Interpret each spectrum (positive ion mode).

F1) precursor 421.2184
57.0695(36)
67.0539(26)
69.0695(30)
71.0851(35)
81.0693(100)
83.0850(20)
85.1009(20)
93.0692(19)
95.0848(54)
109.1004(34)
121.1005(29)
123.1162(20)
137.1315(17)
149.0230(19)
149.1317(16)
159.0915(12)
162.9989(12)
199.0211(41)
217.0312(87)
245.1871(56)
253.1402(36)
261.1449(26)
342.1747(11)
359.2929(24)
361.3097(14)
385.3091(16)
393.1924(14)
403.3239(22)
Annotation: Best ion formula, uncertain: C21H34NaO7+. Observed at 766 s.
Assigned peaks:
  261.1449: C14H22NaO3+
  253.1402: C12H22NaO4+
  245.1871: C15H26NaO+
  217.0312: C6H10NaO7+
  199.0211: C6H8NaO6+
  162.9989: C6H4NaO4+
  149.1317: C11H17+
  149.0230: C8H5O3+
  137.1315: C10H17+
  123.1162: C9H15+
  121.1005: C9H13+
  109.1004: C8H13+
  95.0848: C7H11+
  93.0692: C7H9+
  85.1009: C6H13+
  83.0850: C6H11+
  81.0693: C6H9+
  71.0851: C5H11+
  69.0695: C5H9+
  67.0539: C5H7+
  57.0695: C4H9+

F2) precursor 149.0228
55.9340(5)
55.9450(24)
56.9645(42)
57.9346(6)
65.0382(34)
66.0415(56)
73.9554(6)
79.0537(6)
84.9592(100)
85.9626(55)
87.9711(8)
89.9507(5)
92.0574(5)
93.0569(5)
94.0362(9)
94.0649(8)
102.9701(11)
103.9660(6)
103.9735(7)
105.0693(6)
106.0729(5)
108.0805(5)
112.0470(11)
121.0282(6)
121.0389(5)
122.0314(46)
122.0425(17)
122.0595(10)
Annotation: Composition C8H5O3+; not identified further. This scan alone may not settle the call. Some main peaks are unassigned, so the spectrum may be mixed. Observed at 769 s.

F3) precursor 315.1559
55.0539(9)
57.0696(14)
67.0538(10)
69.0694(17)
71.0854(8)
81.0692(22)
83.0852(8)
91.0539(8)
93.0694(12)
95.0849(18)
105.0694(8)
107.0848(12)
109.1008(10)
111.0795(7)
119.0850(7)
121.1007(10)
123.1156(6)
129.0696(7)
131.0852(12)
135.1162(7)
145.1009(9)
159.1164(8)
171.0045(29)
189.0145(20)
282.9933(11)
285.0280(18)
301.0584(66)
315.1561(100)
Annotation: Best ion formula, uncertain: C17H24NaO4+. Observed at 771 s.
Assigned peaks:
  315.1561: precursor
  189.0145: C8H6NaO4+
  159.1164: C12H15+
  145.1009: C11H13+
  135.1162: C10H15+
  131.0852: C10H11+
  129.0696: C10H9+
  123.1156: C9H15+
  121.1007: C9H13+
  119.0850: C9H11+
  111.0795: C7H11O+
  109.1008: C8H13+
  107.0848: C8H11+
  105.0694: C8H9+
  95.0849: C7H11+
  93.0694: C7H9+
  91.0539: C7H7+
  83.0852: C6H11+
  81.0692: C6H9+
  71.0854: C5H11+
  69.0694: C5H9+
  67.0538: C5H7+
  57.0696: C4H9+
  55.0539: C4H7+

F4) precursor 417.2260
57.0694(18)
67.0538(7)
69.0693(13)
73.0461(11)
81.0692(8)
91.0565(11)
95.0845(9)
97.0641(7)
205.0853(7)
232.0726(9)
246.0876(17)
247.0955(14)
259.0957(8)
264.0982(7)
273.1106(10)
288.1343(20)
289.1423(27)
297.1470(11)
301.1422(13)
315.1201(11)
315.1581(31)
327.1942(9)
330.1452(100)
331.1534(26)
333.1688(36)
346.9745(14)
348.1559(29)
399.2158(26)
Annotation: Likely formula C24H32O6 ([M+H]+, ion C24H33O6+). Observed at 771 s.
Assigned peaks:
  330.1452: C19H22O5+•
  327.1942: C21H27O3+
  315.1581: C19H23O4+
  315.1201: C18H19O5+
  301.1422: C18H21O4+
  297.1470: C19H21O3+
  289.1423: C17H21O4+
  288.1343: C17H20O4+•
  273.1106: C16H17O4+
  259.0957: C15H15O4+
  247.0955: C14H15O4+
  246.0876: C14H14O4+•
  205.0853: C12H13O3+
  97.0641: C6H9O+
  95.0845: C7H11+
  81.0692: C6H9+
  69.0693: C5H9+
  67.0538: C5H7+
  57.0694: C4H9+

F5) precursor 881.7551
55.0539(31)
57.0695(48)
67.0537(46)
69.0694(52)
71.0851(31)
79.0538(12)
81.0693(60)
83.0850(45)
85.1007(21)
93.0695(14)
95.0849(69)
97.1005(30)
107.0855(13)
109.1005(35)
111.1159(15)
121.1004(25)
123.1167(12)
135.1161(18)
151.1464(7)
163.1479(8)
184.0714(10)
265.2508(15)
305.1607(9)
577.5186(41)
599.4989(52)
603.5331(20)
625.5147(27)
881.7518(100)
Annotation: Likely formula C55H102O6 ([M+Na]+, ion C55H102NaO6+). Class: Glycerolipids. This scan alone may not settle the call. Observed at 772 s.
Assigned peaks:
  881.7518: precursor
  625.5147: C39H70NaO4+
  265.2508: C18H33O+
  184.0714: C9H12O4+•
  163.1479: C12H19+
  151.1464: C11H19+
  135.1161: C10H15+
  123.1167: C9H15+
  121.1004: C9H13+
  111.1159: C8H15+
  109.1005: C8H13+
  107.0855: C8H11+
  97.1005: C7H13+
  95.0849: C7H11+
  93.0695: C7H9+
  85.1007: C6H13+
  83.0850: C6H11+
  81.0693: C6H9+
  79.0538: C6H7+
  71.0851: C5H11+
  69.0694: C5H9+
  67.0537: C5H7+
  57.0695: C4H9+
  55.0539: C4H7+

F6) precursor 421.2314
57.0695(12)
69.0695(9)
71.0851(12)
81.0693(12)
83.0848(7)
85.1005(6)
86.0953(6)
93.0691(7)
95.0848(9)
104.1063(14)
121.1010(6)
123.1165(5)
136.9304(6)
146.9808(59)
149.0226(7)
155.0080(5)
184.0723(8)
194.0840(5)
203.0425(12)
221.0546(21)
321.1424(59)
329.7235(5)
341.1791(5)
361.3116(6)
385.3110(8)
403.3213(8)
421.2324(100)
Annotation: Fragments with one fitting formula: 123.1165 C9H15+, 104.1063 C5H14NO+, 95.0848 C7H11+, 93.0691 C7H9+, 85.1005 C6H13+, 83.0848 C6H11+, 81.0693 C6H9+, 71.0851 C5H11+, 69.0695 C5H9+, 57.0695 C4H9+. Often a marker: 104.1063 (choline); isomers are possible. No formula scored well. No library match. Observed at 775 s.

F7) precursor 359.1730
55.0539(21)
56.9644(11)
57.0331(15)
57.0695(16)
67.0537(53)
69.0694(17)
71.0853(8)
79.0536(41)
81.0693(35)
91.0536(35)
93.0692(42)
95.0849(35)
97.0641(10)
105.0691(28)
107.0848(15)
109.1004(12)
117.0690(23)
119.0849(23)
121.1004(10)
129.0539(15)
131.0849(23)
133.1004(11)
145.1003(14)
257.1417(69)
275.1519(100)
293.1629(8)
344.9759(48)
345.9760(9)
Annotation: Fragments with one fitting formula: 145.1003 C11H13+, 133.1004 C10H13+, 131.0849 C10H11+, 129.0539 C6H9O3+, 121.1004 C9H13+, 119.0849 C9H11+, 117.0690 C9H9+, 109.1004 C8H13+, 107.0848 C8H11+, 105.0691 C8H9+, 97.0641 C6H9O+, 95.0849 C7H11+, 93.0692 C7H9+, 91.0536 C7H7+, 81.0693 C6H9+, 79.0536 C6H7+, 71.0853 C5H11+, 69.0694 C5H9+, 67.0537 C5H7+, 57.0695 C4H9+, 57.0331 C3H5O+, 55.0539 C4H7+. Often a marker: 91.0536 (benzyl or tropylium); isomers are possible. Formula candidates: C15H27N4O4S+, score 0.19. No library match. Observed at 776 s.

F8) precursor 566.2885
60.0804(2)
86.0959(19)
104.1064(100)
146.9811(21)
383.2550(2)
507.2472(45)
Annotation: Fragments with one fitting formula: 104.1064 C5H14NO+, 86.0959 C5H12N+. Often a marker: 104.1064 (choline), 86.0959 (leucine or isoleucine immonium); isomers are possible. No formula scored well. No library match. Observed at 784 s.

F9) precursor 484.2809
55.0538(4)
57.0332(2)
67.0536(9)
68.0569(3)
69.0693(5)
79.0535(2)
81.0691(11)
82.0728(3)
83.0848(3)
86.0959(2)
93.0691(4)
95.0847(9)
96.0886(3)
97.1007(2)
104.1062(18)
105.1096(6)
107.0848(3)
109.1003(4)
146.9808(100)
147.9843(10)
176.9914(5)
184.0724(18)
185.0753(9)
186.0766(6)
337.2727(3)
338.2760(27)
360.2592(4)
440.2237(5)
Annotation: Fragments with one fitting formula: 104.1062 C5H14NO+, 95.0847 C7H11+, 81.0691 C6H9+, 67.0536 C5H7+. Often a marker: 104.1062 (choline); isomers are possible. No formula scored well. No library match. Observed at 786 s.

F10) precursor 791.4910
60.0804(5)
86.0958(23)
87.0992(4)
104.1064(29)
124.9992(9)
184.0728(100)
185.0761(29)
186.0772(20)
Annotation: Fragments with one fitting formula: 104.1064 C5H14NO+, 86.0958 C5H12N+. Often a marker: 104.1064 (choline); isomers are possible. No formula scored well. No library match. Observed at 788 s.

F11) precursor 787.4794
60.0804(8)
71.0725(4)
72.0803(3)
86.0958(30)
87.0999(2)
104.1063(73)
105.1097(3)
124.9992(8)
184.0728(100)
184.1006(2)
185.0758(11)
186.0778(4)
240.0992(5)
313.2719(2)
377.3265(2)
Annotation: Fragments with one fitting formula: 104.1063 C5H14NO+, 86.0958 C5H12N+, 60.0804 C3H10N+. Often a marker: 104.1063 (choline); isomers are possible. No formula scored well. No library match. Observed at 789 s.

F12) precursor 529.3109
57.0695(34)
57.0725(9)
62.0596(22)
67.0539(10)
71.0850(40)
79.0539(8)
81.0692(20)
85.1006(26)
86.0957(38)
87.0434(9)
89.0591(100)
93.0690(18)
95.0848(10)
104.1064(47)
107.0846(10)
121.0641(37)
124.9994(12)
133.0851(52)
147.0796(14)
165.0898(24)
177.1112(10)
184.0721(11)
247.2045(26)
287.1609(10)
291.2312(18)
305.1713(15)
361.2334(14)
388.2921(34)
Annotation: Neutral losses: C2H8NO4P to 388.2921. Fragments with one fitting formula: 133.0851 C6H13O3+, 121.0641 C8H9O+, 107.0846 C8H11+, 104.1064 C5H14NO+, 95.0848 C7H11+, 93.0690 C7H9+, 89.0591 C4H9O2+, 87.0434 C4H7O2+, 86.0957 C5H12N+, 85.1006 C6H13+, 81.0692 C6H9+, 79.0539 C6H7+, 71.0850 C5H11+, 67.0539 C5H7+, 62.0596 C2H8NO+, 57.0695 C4H9+. Often a marker: 133.0851 (polyethylene glycol unit), 104.1064 (choline), 89.0591 (polyethylene glycol unit); isomers are possible. No formula scored well. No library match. Observed at 791 s.

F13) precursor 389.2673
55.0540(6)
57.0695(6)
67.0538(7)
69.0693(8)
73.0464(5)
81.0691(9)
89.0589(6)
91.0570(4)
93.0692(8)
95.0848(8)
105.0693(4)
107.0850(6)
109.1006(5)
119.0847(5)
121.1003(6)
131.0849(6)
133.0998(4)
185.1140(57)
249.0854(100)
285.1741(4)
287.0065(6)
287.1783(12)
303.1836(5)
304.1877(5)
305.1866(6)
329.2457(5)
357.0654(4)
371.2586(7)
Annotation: Best ion formula, uncertain: C24H37O4+. Some main peaks are unassigned, so the spectrum may be mixed. Observed at 793 s.

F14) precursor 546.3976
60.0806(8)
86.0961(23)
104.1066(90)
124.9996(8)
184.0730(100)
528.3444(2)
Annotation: Fragments with one fitting formula: 104.1066 C5H14NO+, 86.0961 C5H12N+, 60.0806 C3H10N+. Often a marker: 104.1066 (choline); isomers are possible. No formula scored well. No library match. Observed at 793 s.

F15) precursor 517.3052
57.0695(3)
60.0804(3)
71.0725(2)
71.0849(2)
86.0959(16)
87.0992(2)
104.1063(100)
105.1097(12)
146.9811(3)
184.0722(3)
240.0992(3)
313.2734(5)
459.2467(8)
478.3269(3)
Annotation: Fragments with one fitting formula: 104.1063 C5H14NO+, 86.0959 C5H12N+. Often a marker: 104.1063 (choline); isomers are possible. Formula candidates: C32H41N2O4+, score 0.17. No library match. Observed at 797 s.

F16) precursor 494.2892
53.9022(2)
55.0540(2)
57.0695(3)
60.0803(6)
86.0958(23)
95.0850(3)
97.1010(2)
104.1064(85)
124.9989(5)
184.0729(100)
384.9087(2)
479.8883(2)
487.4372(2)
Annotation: Fragments with one fitting formula: 104.1064 C5H14NO+, 86.0958 C5H12N+, 60.0803 C3H10N+. Often a marker: 104.1064 (choline); isomers are possible. No formula scored well. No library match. Observed at 798 s.

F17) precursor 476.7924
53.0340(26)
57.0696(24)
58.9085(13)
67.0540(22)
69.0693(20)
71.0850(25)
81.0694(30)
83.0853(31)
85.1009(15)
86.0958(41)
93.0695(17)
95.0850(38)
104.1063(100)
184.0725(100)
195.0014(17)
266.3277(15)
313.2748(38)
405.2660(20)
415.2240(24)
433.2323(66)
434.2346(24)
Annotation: Fragments with one fitting formula: 104.1063 C5H14NO+, 95.0850 C7H11+, 93.0695 C7H9+, 86.0958 C5H12N+, 85.1009 C6H13+, 83.0853 C6H11+, 81.0694 C6H9+, 71.0850 C5H11+, 69.0693 C5H9+, 67.0540 C5H7+, 57.0696 C4H9+. Often a marker: 104.1063 (choline); isomers are possible. No formula scored well. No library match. Observed at 799 s.

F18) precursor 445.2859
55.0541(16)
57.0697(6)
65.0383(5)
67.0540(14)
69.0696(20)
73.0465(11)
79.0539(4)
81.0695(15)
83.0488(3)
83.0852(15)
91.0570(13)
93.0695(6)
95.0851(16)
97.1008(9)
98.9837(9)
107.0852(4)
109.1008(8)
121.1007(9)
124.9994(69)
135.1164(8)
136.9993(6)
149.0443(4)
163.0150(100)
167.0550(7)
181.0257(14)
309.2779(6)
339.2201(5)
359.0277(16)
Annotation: Fragments with one fitting formula: 167.0550 C6H7N4O2+, 135.1164 C10H15+, 121.1007 C9H13+, 109.1008 C8H13+, 97.1008 C7H13+, 95.0851 C7H11+, 93.0695 C7H9+, 83.0852 C6H11+, 81.0695 C6H9+, 69.0696 C5H9+, 67.0540 C5H7+, 65.0383 C5H5+, 57.0697 C4H9+, 55.0541 C4H7+. No formula scored well. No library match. Observed at 801 s.

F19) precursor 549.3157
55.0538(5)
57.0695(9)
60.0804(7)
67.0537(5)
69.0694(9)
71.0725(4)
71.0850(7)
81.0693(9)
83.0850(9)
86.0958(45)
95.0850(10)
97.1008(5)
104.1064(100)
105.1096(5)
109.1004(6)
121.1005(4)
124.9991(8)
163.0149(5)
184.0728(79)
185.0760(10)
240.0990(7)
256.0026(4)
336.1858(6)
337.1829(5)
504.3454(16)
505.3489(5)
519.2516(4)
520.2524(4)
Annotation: Fragments with one fitting formula: 109.1004 C8H13+, 104.1064 C5H14NO+, 95.0850 C7H11+, 86.0958 C5H12N+, 83.0850 C6H11+, 81.0693 C6H9+, 71.0850 C5H11+, 69.0694 C5H9+, 67.0537 C5H7+, 60.0804 C3H10N+, 57.0695 C4H9+, 55.0538 C4H7+. Often a marker: 104.1064 (choline); isomers are possible. No formula scored well. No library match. Observed at 802 s.

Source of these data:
Source: Homo sapiens
MS platform: Orbitrap Fusion Lumos
Sample: material: plasma (NIST SRM 1950); method: C18 HSS T3, positive mode; extract: cold ethanol protein precipitation
Data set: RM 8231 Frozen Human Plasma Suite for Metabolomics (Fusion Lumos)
